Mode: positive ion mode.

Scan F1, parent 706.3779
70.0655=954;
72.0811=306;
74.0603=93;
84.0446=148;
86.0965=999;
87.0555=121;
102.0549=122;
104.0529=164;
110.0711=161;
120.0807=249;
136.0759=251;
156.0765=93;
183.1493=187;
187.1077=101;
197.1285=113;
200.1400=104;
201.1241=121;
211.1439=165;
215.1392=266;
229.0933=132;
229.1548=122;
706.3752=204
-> Small ions: 156.0765 C6H10N3O2+, 136.0759 C8H10NO+, 102.0549 C4H8NO2+, 87.0555 C3H7N2O+, 86.0965 C5H12N+, 84.0446 C4H6NO+, 74.0603 C3H8NO+, 72.0811 C4H10N+, 70.0655 C4H8N+. Often a marker: 136.0759 (tyrosine immonium), 86.0965 (leucine or isoleucine immonium), 70.0655 (proline immonium); isomers are possible. Formula: undetermined. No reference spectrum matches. RT 2.2 min.

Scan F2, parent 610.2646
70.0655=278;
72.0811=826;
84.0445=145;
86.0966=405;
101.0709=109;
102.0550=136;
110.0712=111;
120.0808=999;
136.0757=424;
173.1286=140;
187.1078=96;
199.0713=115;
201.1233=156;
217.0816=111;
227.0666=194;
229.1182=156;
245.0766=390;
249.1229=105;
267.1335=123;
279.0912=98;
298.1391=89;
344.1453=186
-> Small ions: 102.0550 C4H8NO2+, 101.0709 C4H9N2O+, 86.0966 C5H12N+, 84.0445 C4H6NO+, 72.0811 C4H10N+, 70.0655 C4H8N+. Often a marker: 86.0966 (leucine or isoleucine immonium), 70.0655 (proline immonium); isomers are possible. Formula: undetermined. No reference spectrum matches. RT 2.1 min.

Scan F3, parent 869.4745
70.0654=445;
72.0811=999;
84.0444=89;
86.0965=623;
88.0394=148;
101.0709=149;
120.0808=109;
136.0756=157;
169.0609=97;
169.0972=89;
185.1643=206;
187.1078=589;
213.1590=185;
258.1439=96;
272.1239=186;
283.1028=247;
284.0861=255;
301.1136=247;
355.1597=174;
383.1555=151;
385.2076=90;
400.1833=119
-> Small ions: 101.0709 C4H9N2O+, 88.0394 C3H6NO2+, 86.0965 C5H12N+, 84.0444 C4H6NO+, 72.0811 C4H10N+, 70.0654 C4H8N+. Often a marker: 86.0965 (leucine or isoleucine immonium), 70.0654 (proline immonium); isomers are possible. Formula: undetermined. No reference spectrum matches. RT 2.3 min.

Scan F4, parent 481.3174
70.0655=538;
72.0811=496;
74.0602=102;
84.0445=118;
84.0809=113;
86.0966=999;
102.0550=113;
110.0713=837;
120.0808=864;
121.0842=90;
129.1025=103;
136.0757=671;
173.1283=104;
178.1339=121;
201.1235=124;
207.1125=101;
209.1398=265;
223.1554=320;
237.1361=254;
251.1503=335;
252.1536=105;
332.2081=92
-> Small ions: 129.1025 C6H13N2O+, 102.0550 C4H8NO2+, 86.0966 C5H12N+, 84.0809 C5H10N+, 84.0445 C4H6NO+, 74.0602 C3H8NO+, 72.0811 C4H10N+, 70.0655 C4H8N+. Often a marker: 86.0966 (leucine or isoleucine immonium), 70.0655 (proline immonium); isomers are possible. Formula: undetermined. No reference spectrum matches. RT 2.1 min.

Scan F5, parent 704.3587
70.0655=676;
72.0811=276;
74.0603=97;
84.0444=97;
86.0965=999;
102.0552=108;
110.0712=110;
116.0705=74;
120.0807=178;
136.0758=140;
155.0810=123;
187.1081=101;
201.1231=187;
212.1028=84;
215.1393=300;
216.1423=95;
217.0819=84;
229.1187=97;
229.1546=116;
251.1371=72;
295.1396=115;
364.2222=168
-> Small ions: 116.0705 C5H10NO2+, 102.0552 C4H8NO2+, 86.0965 C5H12N+, 84.0444 C4H6NO+, 74.0603 C3H8NO+, 72.0811 C4H10N+, 70.0655 C4H8N+. Often a marker: 86.0965 (leucine or isoleucine immonium), 70.0655 (proline immonium); isomers are possible. Ranked ion formulas (unconfirmed): C32H54N3O14+ (96% of fragment height). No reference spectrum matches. RT 2.3 min.

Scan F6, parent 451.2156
70.0654=322 C4H8N+;
72.0811=476 C4H10N+;
84.0445=119 C4H6NO+;
86.0965=739 C5H12N+;
102.0549=134 C4H8NO2+;
110.0713=124 C5H8N3+;
118.0861=234 C5H12NO2+;
120.0807=999;
121.0841=79;
129.1022=530 C6H13N2O+;
136.0756=128 C8H10NO+;
157.0974=106 C7H13N2O2+;
166.0863=68 C9H12NO2+;
175.1077=418 C7H15N2O3+;
186.0910=108 C12H12NO+;
191.1177=76 C11H15N2O+;
231.1128=351 C13H15N2O2+;
232.1162=57;
249.1230=324 C13H17N2O3+;
259.1074=234 C14H15N2O3+ (C7H16N2O4 lost);
277.1180=114 C14H17N2O4+ (C7H14N2O3 lost);
339.1646=76 C15H23N4O5+ (C6H8O2 lost)
-> C21H31N4O7+; most likely C21H30N4O7 as [M+H]+. No structure assigned. RT 2.2 min.

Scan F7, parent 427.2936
56.0500=50 C3H6N+;
70.0655=999 C4H8N+;
72.0811=464 C4H10N+;
84.0445=79 C4H6NO+;
84.0809=63 C5H10N+;
86.0965=699 C5H12N+;
102.0551=52 C4H8NO2+;
104.0527=77;
110.0713=158 C5H8N3+;
116.0706=212 C5H10NO2+;
120.0807=226;
129.1021=60 C6H13N2O+;
136.0756=113 C8H10NO+;
169.1334=117 C9H17N2O+;
183.1489=81 C10H19N2O+;
185.1650=150 C10H21N2O+;
197.1280=106 C10H17N2O2+;
213.1599=146 C11H21N2O2+;
215.1392=402 C10H19N2O3+;
229.1547=146 C11H21N2O3+ (C10H18N2O2 lost);
279.1338=86;
427.2901=55 C21H39N4O5+ precursor
-> Tentative composition C21H39N4O5+. This scan alone may not settle the call. RT 2.3 min.

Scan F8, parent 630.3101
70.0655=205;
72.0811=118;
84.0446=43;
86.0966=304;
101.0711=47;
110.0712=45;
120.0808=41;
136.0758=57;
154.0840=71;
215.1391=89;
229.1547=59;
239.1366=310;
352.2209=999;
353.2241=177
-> Small ions: 136.0758 C8H10NO+, 86.0966 C5H12N+, 72.0811 C4H10N+, 70.0655 C4H8N+. Often a marker: 86.0966 (leucine or isoleucine immonium), 70.0655 (proline immonium); isomers are possible. Formula: undetermined. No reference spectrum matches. RT 2.1 min.

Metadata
Source: Mus musculus
Acquired on: Q Exactive
Preparation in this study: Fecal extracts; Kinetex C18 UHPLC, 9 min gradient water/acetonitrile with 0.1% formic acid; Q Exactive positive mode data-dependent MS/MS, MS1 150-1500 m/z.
Method: C18 UHPLC, Q Exactive, positive mode
Strain: C57BL/6N
Material: feces
Study: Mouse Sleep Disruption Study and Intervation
